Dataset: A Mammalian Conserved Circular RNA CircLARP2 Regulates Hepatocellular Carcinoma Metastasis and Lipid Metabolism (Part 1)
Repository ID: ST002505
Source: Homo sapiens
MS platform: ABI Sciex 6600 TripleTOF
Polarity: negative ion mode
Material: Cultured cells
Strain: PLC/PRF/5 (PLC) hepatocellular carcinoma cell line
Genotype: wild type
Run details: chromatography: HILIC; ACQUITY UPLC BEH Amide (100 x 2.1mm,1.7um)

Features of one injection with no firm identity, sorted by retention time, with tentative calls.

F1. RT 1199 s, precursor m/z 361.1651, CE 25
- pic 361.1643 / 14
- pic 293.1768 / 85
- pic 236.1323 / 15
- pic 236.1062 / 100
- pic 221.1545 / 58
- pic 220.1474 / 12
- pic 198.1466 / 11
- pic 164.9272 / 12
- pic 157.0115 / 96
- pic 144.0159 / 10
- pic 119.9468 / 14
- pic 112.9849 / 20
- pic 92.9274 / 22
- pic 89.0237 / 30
Tentative composition C18H26NaO6-. Another ion of the same compound would help confirm this. Confidence 0.65.
Assigned peaks: m/z 157.0115 C4H6NaO5- | m/z 220.1474 C14H20O2-• | m/z 221.1545 C14H21O2- (C4H5NaO4 lost) | m/z 236.1062 C13H16O4-• | m/z 293.1768 C17H25O4- (CHNaO2 lost) | m/z 361.1643 C18H26NaO6- precursor

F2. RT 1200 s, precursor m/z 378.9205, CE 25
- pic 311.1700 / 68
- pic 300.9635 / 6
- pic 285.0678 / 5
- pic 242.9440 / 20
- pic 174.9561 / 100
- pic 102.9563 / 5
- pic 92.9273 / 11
Reads as inorganic or metal-containing ion. Confidence 0.80. The spectrum may be mixed.

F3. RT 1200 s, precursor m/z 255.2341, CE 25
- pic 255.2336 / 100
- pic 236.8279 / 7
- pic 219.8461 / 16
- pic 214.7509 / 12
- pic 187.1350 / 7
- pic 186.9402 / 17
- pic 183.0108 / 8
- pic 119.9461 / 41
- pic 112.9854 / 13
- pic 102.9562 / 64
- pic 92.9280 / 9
Ion formula C16H31O2-; adduct and structure open. Some main peaks are unassigned, so the spectrum may be mixed. The spectrum may be mixed.

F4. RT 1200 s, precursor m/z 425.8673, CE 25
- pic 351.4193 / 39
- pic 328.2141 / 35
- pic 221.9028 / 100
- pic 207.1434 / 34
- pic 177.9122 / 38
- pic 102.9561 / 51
Reads as inorganic or metal-containing ion. Confidence 0.80.

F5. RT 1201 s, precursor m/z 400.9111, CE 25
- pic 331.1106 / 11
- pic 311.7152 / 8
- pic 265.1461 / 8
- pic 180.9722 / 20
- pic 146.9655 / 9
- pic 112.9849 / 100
Reads as inorganic or metal-containing ion. Confidence 0.80.

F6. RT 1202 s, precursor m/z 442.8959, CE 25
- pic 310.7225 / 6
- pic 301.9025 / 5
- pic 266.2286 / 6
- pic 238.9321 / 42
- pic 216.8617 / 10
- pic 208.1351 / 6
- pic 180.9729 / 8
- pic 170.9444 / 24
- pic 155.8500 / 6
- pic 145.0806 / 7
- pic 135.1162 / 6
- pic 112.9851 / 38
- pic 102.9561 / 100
Reads as inorganic or metal-containing ion. Confidence 0.80.

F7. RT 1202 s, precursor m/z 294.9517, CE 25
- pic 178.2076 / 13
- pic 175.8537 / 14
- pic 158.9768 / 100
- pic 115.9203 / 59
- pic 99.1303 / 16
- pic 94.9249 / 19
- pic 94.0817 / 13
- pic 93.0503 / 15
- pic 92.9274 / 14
Reads as inorganic or metal-containing ion. Confidence 0.65.

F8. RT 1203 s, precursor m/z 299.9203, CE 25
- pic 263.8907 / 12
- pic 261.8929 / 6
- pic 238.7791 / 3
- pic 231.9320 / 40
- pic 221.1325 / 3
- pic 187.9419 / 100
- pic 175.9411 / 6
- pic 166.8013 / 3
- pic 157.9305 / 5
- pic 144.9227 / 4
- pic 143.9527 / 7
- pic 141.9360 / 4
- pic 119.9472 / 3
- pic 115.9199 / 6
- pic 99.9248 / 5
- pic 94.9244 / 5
Reads as inorganic or metal-containing ion. Confidence 0.80.

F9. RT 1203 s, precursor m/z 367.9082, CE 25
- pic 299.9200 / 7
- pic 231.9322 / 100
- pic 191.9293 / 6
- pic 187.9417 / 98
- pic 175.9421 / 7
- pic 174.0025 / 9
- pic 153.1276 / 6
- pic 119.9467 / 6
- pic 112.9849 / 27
Reads as inorganic or metal-containing ion. Confidence 0.80.

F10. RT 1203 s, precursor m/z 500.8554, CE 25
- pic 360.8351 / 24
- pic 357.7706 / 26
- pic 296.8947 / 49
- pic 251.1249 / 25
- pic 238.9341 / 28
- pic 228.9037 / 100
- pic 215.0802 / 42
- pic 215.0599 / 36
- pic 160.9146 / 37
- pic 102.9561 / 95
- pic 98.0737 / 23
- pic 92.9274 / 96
Reads as inorganic or metal-containing ion. Confidence 0.80.

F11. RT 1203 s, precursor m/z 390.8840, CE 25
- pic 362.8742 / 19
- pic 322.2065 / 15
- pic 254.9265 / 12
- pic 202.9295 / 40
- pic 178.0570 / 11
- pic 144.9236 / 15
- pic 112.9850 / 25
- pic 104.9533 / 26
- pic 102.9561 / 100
Reads as inorganic or metal-containing ion. Confidence 0.80.

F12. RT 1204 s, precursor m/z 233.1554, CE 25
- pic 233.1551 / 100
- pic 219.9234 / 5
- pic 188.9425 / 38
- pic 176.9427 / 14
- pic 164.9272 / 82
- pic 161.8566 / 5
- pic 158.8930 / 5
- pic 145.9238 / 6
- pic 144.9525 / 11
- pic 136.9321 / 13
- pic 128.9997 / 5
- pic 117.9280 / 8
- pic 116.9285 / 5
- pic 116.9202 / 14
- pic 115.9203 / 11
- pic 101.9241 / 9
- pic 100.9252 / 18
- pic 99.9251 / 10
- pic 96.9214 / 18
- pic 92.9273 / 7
Reads as inorganic or metal-containing ion. Confidence 0.80. The spectrum may be mixed.

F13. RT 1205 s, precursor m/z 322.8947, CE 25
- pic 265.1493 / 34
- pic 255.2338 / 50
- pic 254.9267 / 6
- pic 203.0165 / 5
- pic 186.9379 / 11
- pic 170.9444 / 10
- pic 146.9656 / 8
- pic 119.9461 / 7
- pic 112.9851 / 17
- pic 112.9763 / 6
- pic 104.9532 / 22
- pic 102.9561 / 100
Reads as inorganic or metal-containing ion. Confidence 0.80. The spectrum may be mixed.

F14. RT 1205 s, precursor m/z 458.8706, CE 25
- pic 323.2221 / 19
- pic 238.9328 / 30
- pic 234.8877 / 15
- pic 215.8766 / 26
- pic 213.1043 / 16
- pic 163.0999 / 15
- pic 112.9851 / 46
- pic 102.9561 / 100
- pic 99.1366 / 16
Reads as inorganic or metal-containing ion. Confidence 0.80.

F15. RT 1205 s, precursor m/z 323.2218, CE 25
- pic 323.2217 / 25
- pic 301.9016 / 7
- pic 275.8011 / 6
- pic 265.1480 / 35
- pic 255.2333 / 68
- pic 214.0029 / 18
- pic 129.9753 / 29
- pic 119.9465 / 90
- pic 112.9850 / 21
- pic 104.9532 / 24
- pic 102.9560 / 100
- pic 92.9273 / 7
Tentative composition C17H32NaO4-. Another ion of the same compound would help confirm this. Some main peaks are unassigned, so the spectrum may be mixed. The spectrum may be mixed.

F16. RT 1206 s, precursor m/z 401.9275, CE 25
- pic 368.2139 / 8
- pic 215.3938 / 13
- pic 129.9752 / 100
Reads as salt cluster ion (C5H5NO13Na5-). A better scan would help confirm this. Confidence 0.94.
